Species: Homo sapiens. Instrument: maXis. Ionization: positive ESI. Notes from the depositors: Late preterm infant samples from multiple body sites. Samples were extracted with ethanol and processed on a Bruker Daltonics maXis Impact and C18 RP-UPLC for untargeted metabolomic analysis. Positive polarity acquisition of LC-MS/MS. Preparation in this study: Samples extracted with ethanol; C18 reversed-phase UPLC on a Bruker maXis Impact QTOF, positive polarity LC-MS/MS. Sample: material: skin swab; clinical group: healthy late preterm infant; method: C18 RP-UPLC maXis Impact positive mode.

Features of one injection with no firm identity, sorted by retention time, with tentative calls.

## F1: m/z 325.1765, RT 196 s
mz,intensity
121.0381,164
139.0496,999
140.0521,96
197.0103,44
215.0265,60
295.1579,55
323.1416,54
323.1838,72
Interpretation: Candidate ion formulas, none certain: C16H25N2O5+, score 0.17. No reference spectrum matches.

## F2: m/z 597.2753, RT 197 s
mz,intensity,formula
139.0749,81,C8H11O2+
193.1219,233,C12H17O2+
207.1369,177,C13H19O2+
211.1318,197,C12H19O3+
212.1380,80,
217.1223,409,C14H17O2+
218.1269,78,
235.1318,461,C14H19O3+
236.1327,94,
253.1419,560,C14H21O4+
254.1498,71,
271.1526,79,C14H23O5+
281.1331,174,C22H17+
283.1491,268,C22H19+
284.1544,98,
289.1649,94,C14H25O6+
337.1043,999,
338.1096,220,
Interpretation: C26H45O15+; most likely C26H44O15 as [M+H]+. No structure assigned. A better scan would help confirm this.

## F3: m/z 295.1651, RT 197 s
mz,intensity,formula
83.0504,23,
93.0437,17,
93.0695,25,
95.0619,27,
95.0849,17,
97.0658,19,
121.0397,264,C6H5N2O+ loss of C9H18O3
121.1011,20,
122.0429,13,
139.0502,999,C6H7N2O2+ loss of C9H16O2
139.1124,32,
140.0539,82,
151.0412,11,
157.1223,24,
215.0213,12,
295.1636,152,C15H23N2O4+ precursor
Interpretation: C15H23N2O4+; most likely C15H22N2O4 as [M+H]+. No structure assigned. A better scan would help confirm this.

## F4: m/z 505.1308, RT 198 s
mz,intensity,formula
162.0292,48,
181.0473,301,C7H10NaO4+
182.0509,44,
261.1069,46,
265.1375,64,
267.1595,85,
293.1317,39,
337.1023,57,C18H18NaO5+ loss of C4H8O7
505.1324,999,C22H26NaO12+ precursor
Interpretation: Tentatively COc1cc(OC2OC(COC(=O)c3cc(OC)c(O)c(OC)c3)C(O)C(O)C2O)ccc1O or a related isomer (C22H26O12, [M+Na]+).
Possible structures for C22H26O12 [M+Na]+ (probability): 18% 4-Hydroxy-2-methoxyphenol 1-O-(6-O-syringoyl)glucoside, COc1cc(O)ccc1OC1OC(COC(=O)c2cc(OC)c(O)c(OC)c2)C(O)C(O)C1O; 7% COc1cc(OC2OC(COC(=O)c3cc(OC)c(O)c(OC)c3)C(O)C(O)C2O)ccc1O; 75% other

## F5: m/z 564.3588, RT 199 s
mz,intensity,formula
89.0608,367,C4H9O2+
133.0853,999,C6H13O3+
134.0892,120,
177.1128,558,C8H17O4+
181.0485,74,C9H9O4+
221.1339,70,C17H17+
249.1113,654,C14H17O4+
250.1157,95,
251.1247,160,
265.1634,72,C12H25O6+
267.1565,265,C15H23O4+
337.1044,635,
338.1031,180,
365.1319,127,C11H25O13+ loss of C13H29N
503.3085,71,C22H47O12+ loss of C2H7NO
505.1285,70,
547.3297,305,C24H51O13+ loss of NH3
548.3323,73,
Interpretation: Tentatively dodecaethylene glycol, OCCOCCOCCOCCOCCOCCOCCOCCOCCOCCOCCOCCO or a related isomer (C24H50O13, [M+NH4]+). A better scan would help confirm this.
Possible structures for C24H50O13 [M+NH4]+ (probability): 42% dodecaethylene glycol, OCCOCCOCCOCCOCCOCCOCCOCCOCCOCCOCCOCCO; 58% other

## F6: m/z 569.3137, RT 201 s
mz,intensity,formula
167.0681,10,
181.0528,13,
181.0865,8,C10H13O3+
219.1012,14,
249.1120,107,
250.1142,14,
267.1564,42,
268.1581,9,
301.1235,12,
323.1477,9,
323.1845,8,
325.1961,9,
329.1275,10,
337.1015,15,C9H21O13+
338.1142,11,
361.1607,9,
487.5493,11,
569.3134,999,C24H50NaO13+ precursor
Interpretation: Likely dodecaethylene glycol, OCCOCCOCCOCCOCCOCCOCCOCCOCCOCCOCCOCCO (C24H50O13, [M+Na]+). Another ion of the same compound would help confirm this.

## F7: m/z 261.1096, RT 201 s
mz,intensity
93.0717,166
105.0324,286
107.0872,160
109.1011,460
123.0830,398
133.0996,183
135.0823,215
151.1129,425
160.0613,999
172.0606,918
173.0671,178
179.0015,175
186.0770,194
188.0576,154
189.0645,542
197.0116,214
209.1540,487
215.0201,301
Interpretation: Tentative composition C15H17O4+. A better scan would help confirm this.

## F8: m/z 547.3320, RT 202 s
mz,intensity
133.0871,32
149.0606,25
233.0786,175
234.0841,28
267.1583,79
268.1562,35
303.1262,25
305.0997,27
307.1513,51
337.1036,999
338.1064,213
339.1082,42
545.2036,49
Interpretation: Composition C24H51O13+; not identified further. Much of the strong signal is not assigned to this ion.

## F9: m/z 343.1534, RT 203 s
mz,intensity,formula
95.0481,82,C6H7O+
105.0341,783,C7H5O+
106.0362,42,
140.0482,42,
153.0533,80,C8H9O3+ loss of C12H14O2
163.0747,999,C10H11O2+ loss of C10H12O3
164.0763,53,
181.0495,411,C9H9O4+ loss of C11H14O
182.0508,84,
197.0117,43,
215.0206,60,
299.0909,57,C17H15O5+ loss of C3H8
341.1931,77,
Interpretation: [M+H]+ of C20H22O5; best candidate, uncertain: Di(propylene glycol) dibenzoate, CC(COCC(C)OC(=O)c1ccccc1)OC(=O)c1ccccc1.
Possible structures for C20H22O5 [M+H]+ (probability): 58% Di(propylene glycol) dibenzoate, CC(COCC(C)OC(=O)c1ccccc1)OC(=O)c1ccccc1; 11% 2-(2-benzoyloxypropoxy)propyl benzoate, CC(COC(=O)c1ccccc1)OCC(C)OC(=O)c1ccccc1; 10% 3-(3-benzoyloxypropoxy)propyl benzoate, O=C(OCCCOCCCOC(=O)c1ccccc1)c1ccccc1; 9% 2-(1-benzoyloxypropan-2-yloxy)propyl benzoate, CC(COC(=O)c1ccccc1)OC(C)COC(=O)c1ccccc1; 12% other

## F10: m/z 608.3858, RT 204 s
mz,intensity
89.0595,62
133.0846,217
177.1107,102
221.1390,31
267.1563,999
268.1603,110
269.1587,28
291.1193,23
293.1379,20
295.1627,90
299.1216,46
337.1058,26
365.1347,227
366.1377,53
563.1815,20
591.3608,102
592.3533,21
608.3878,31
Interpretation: Tentative composition C26H58NO14+. Much of the strong signal is not assigned to this ion.

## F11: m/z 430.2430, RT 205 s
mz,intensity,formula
81.0710,29,
84.0817,70,C5H10N+ tetrahydropyridinium (piperidine type)
99.0433,55,C5H7O2+
102.0920,29,
105.0346,22,
115.0389,112,C5H7O3+ (piece *C(=O)CCC(=O)OC)
116.0425,22,
123.1170,146,C9H15+
159.0628,245,
160.0666,19,
176.0914,54,C7H14NO4+
216.1227,999,C10H18NO4+
217.1262,92,
242.1386,73,C12H20NO4+ loss of C9H16O4
247.0777,24,
267.1535,21,
301.1347,26,
430.2450,110,C21H36NO8+ precursor
Interpretation: Likely COC(=O)CCC(=O)OCCN1C(C)(C)CC(OC(=O)CCC(=O)OC)CC1(C)C (C21H35NO8, [M+H]+).
Possible structures for C21H35NO8 [M+H]+ (probability): 78% COC(=O)CCC(=O)OCCN1C(C)(C)CC(OC(=O)CCC(=O)OC)CC1(C)C; 22% other

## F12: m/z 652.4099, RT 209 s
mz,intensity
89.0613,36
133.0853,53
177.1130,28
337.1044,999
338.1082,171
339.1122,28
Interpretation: Tentative composition C28H62NO15+. A better scan would help confirm this.

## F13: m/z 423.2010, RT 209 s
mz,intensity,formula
157.0633,36,
159.0790,36,
161.0589,82,C10H9O2+
162.9796,49,
163.0757,73,C10H11O2+
167.0705,999,C9H11O3+
168.0747,109,
180.9907,55,
181.0854,111,C10H13O3+
187.0768,40,C12H11O2+
193.0861,84,C11H13O3+
194.0870,37,
215.0238,62,
219.1003,43,C13H15O3+
233.1166,38,
291.1080,37,
421.2434,41,
Interpretation: [M+H]+ of C22H30O8; best candidate, uncertain: 5,5'-Dimethoxysecoisolariciresinol, COc1cc(CC(CO)C(CO)Cc2cc(OC)c(O)c(OC)c2)cc(OC)c1O.
Possible structures for C22H30O8 [M+H]+ (probability): 51% 5,5'-Dimethoxysecoisolariciresinol, COc1cc(CC(CO)C(CO)Cc2cc(OC)c(O)c(OC)c2)cc(OC)c1O; 4% COc1cc(CC(O)C(O)CC(O)CCc2cc(OC)c(O)c(OC)c2)ccc1O; 45% other

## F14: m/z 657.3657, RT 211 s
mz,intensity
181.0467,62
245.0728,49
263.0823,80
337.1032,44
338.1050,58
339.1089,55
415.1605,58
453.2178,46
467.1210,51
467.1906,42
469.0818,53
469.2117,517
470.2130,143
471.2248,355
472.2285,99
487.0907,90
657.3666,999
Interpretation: Tentative composition C28H58NaO15+. Another ion of the same compound would help confirm this.

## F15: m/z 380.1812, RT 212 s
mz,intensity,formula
149.0586,24,
150.0661,110,C7H8N3O+
189.1117,11,
248.1391,999,C13H18N3O2+ (piece *n1ccc2ncc(CC(=O)CCCCC)n2c1=O)
249.1425,139,
250.1454,16,
263.0789,12,
Interpretation: Likely CCCCCC(=O)Cc1cnc2ccn(C3OC(CO)C(O)C3O)c(=O)n12 (C18H25N3O6, [M+H]+).
Possible structures for C18H25N3O6 [M+H]+ (probability): 76% CCCCCC(=O)Cc1cnc2ccn(C3OC(CO)C(O)C3O)c(=O)n12; 24% other

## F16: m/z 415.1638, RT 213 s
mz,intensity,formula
149.0599,25,
171.0319,25,
173.0595,89,C11H9O2+
189.0449,49,
190.0635,33,
205.0858,72,C12H13O3+
209.0530,45,
227.0592,278,
228.0638,50,
245.0684,911,C10H13O7+ loss of C9H14O3
246.0702,119,
247.0755,34,
263.0794,999,C10H15O8+ loss of C9H12O2
264.0826,82,
265.0869,52,
281.0899,90,C10H17O9+ loss of C9H10O
315.0861,26,
415.1667,95,
Interpretation: Tentative composition C19H27O10+. May be an in-source fragment.

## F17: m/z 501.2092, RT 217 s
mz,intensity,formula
107.0493,125,C7H7O+
158.9951,24,
177.0060,28,
178.0651,21,
185.0469,64,C8H9O5+
187.0725,14,C10H12NaO2+
219.0195,13,
225.0455,18,
268.0581,12,
268.0969,167,
269.0975,16,
291.0919,32,
309.0996,22,C15H17O7+ loss of C10H17NaO2
355.1215,31,
417.1789,16,
498.2019,20,
499.1850,14,
501.2092,999,C25H34NaO9+ precursor
Interpretation: C25H34NaO9+; most likely C25H34O9 as [M+Na]+. No structure assigned.
Possible structures for C25H34O9 [M+Na]+ (probability): 51% OCC1OC(OC(CCc2ccc(O)cc2)CC(O)CCc2ccc(O)cc2)C(O)C(O)C1O; 49% other

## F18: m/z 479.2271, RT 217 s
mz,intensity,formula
107.0495,999,C7H7O+
108.0511,69,
121.0650,49,C8H9O+
133.0652,303,C9H9O+
145.0642,58,C10H9O+
147.0803,218,C10H11O+
148.0819,28,
149.0593,65,C9H9O2+
157.0647,25,
159.0789,25,
161.0958,62,C11H13O+
173.0605,55,C11H9O2+
173.0966,30,
187.1116,350,C13H15O+
188.1142,43,
281.1519,188,C19H21O2+ loss of C6H14O7
282.1581,43,
299.1659,26,
Interpretation: Tentatively OCC1OC(OC(CCc2ccc(O)cc2)CC(O)CCc2ccc(O)cc2)C(O)C(O)C1O or a related isomer (C25H34O9, [M+H]+).
Possible structures for C25H34O9 [M+H]+ (probability): 60% OCC1OC(OC(CCc2ccc(O)cc2)CC(O)CCc2ccc(O)cc2)C(O)C(O)C1O; 5% OCC1OC(OC(CCCCc2ccc(O)c(O)c2)CCc2ccc(O)cc2)C(O)C(O)C1O; 35% other

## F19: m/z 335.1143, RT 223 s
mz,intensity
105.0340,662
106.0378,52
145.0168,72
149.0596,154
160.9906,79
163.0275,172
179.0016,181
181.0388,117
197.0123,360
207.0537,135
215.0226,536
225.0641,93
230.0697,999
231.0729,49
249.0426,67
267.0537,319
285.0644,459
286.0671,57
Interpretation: Reads as metal adduct ion.

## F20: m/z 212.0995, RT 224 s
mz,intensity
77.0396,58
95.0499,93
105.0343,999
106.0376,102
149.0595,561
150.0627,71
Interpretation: Likely 2-(2-Hydroxyethoxy)ethyl benzoate, O=C(OCCOCCO)c1ccccc1 (C11H14O4, [M+H]+). The selected precursor is its M+1 isotope peak.

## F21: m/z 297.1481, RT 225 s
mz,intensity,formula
103.0547,150,C8H7+ loss of C11H14O3
105.0345,232,C7H5O+ loss of C12H16O2
107.0497,327,C7H7O+ loss of C12H14O2
121.0408,105,
131.0486,321,C9H7O+ loss of C10H14O2
132.0562,344,
133.0645,634,C9H9O+ loss of C10H12O2
160.9921,219,
179.0029,348,
197.0133,594,
199.0753,604,C13H11O2+ loss of C6H10O
211.0753,597,C14H11O2+ loss of C5H10O
215.0224,999,
216.0269,149,
223.0773,95,C15H11O2+ loss of C4H10O
225.0928,114,C15H13O2+ loss of C4H8O
237.0922,341,C16H13O2+ loss of C3H8O
279.1379,127,C19H19O2+ loss of H2O
Interpretation: C19H21O3+; most likely C19H20O3 as [M+H]+. No structure assigned.
Possible structures for C19H20O3 [M+H]+ (probability): 9% acerogenin C, O=C1CCCCc2ccc(O)c(c2)Oc2ccc(cc2)CC1; 8% Acerogenin L, O=C1CCCCc2ccc(cc2)Oc2cc(ccc2O)CC1; 83% other

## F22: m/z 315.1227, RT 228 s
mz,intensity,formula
105.0337,321,C7H5O+
106.0389,20,
107.0494,20,
131.0486,18,
132.0574,15,
133.0683,12,
149.0597,999,C9H9O2+ loss of C9H10O3
150.0628,106,
151.0670,11,
199.0751,15,
211.0760,49,C14H11O2+ loss of C4H8O3
215.0202,14,
225.0915,10,
237.0872,23,
253.1234,10,
279.1368,11,
285.0647,12,
Interpretation: [M+H]+ of C18H18O5; best candidate, uncertain: Diethylene glycol dibenzoate, O=C(OCCOCCOC(=O)c1ccccc1)c1ccccc1.
Possible structures for C18H18O5 [M+H]+ (probability): 56% Diethylene glycol dibenzoate, O=C(OCCOCCOC(=O)c1ccccc1)c1ccccc1; 44% other

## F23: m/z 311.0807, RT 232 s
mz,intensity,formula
92.0500,167,C6H6N+ (piece *c1ccc(N)cc1)
108.0447,352,C6H6NO+
110.0604,39,
125.0587,30,
127.0499,43,C5H7N2O2+ loss of C7H8N2O2S
141.0535,40,
149.0594,85,C9H9O2+ loss of C3H6N4O2S
154.0612,95,C6H8N3O2+ (piece *Nc1cc(OC)nc(OC)n1)
155.0697,81,C8H11O3+ loss of C4H4N4OS
156.0115,419,C6H6NO2S+ (piece *S(=O)(=O)c1ccc(N)cc1)
156.0766,999,C6H10N3O2+ (piece *Nc1cc(OC)nc(OC)n1)
157.0130,29,
157.0791,65,
173.0584,76,
218.0218,77,
230.0811,50,
245.1030,115,C12H13N4O2+ loss of H2O2S
311.0802,187,C12H15N4O4S+ precursor
Interpretation: Likely Sulfadimethoxine, COc1cc(NS(=O)(=O)c2ccc(N)cc2)nc(OC)n1 (C12H14N4O4S, [M+H]+).
Possible structures for C12H14N4O4S [M+H]+ (probability): 79% Sulfadimethoxine, COc1cc(NS(=O)(=O)c2ccc(N)cc2)nc(OC)n1; 9% sulphamoprine, COc1cc(OC)nc(NS(=O)(=O)c2ccc(N)cc2)n1; 5% Sulfadoxine, COc1ncnc(NS(=O)(=O)c2ccc(N)cc2)c1OC; 7% other

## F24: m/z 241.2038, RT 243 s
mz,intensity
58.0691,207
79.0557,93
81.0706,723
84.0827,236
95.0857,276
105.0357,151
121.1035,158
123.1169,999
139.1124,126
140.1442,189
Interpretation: By mass alone: 140.1442 C9H18N+, 84.0827 C5H10N+. Possible markers: 84.0827 (lysine or pipecolate immonium). Candidate ion formulas, none certain: C12H25N4O+, score 0.29. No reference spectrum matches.

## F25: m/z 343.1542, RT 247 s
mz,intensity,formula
77.0397,61,C6H5+
105.0346,841,C7H5O+
106.0393,73,
123.1146,151,
139.1150,66,
163.0758,999,C10H11O2+ loss of C10H12O3
164.0777,115,
181.0501,54,C9H9O4+ loss of C11H14O
215.0195,54,
300.1621,58,
302.1850,64,
328.1672,130,
Interpretation: [M+H]+ of C20H22O5; best candidate, uncertain: Di(propylene glycol) dibenzoate, CC(COCC(C)OC(=O)c1ccccc1)OC(=O)c1ccccc1. Likely class: Benzene and substituted derivatives.
Possible structures for C20H22O5 [M+H]+ (probability): 59% Di(propylene glycol) dibenzoate, CC(COCC(C)OC(=O)c1ccccc1)OC(=O)c1ccccc1; 11% 2-(2-benzoyloxypropoxy)propyl benzoate, CC(COC(=O)c1ccccc1)OCC(C)OC(=O)c1ccccc1; 10% 3-(3-benzoyloxypropoxy)propyl benzoate, O=C(OCCCOCCCOC(=O)c1ccccc1)c1ccccc1; 9% 2-(1-benzoyloxypropan-2-yloxy)propyl benzoate, CC(COC(=O)c1ccccc1)OC(C)COC(=O)c1ccccc1; 11% other
